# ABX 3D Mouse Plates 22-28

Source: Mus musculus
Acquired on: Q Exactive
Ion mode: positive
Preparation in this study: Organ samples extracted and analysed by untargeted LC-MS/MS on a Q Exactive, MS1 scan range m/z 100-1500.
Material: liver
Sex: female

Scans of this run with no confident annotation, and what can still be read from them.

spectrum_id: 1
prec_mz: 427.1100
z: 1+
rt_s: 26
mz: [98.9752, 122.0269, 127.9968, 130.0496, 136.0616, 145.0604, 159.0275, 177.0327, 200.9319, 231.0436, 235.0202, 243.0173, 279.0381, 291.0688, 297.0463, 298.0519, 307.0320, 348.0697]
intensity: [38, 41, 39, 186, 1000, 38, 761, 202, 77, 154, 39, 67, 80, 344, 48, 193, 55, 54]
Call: Small ions: 136.0616 C5H6N5+, 130.0496 C5H8NO3+. Commonly read as 136.0616 (protonated adenine), though other structures fit.

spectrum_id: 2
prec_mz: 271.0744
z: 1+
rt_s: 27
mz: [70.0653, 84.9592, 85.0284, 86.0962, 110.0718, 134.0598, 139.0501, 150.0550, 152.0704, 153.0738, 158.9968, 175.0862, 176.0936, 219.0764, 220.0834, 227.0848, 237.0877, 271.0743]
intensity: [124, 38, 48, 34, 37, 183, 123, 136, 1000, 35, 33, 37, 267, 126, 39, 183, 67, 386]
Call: Precursor loses CO2 to 227.0848. [M+H]+ of C11H14N2O4S; best candidate, uncertain: Cc1ncc(CO)c(C2NC(C(=O)O)CS2)c1O.
Chance of each structure for C11H14N2O4S [M+H]+: Cc1ncc(CO)c(C2NC(C(=O)O)CS2)c1O (0.53); Cc1ncc(CO)c(C=NC(CS)C(=O)O)c1O (in silico) (0.07); other (0.40)

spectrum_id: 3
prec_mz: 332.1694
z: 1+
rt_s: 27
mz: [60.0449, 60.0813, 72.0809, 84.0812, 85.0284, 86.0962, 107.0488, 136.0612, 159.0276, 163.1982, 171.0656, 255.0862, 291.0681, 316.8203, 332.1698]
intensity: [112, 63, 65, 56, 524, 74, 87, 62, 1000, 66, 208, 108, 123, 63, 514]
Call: The ion is C15H26NO7+. This scan alone may not settle the call.
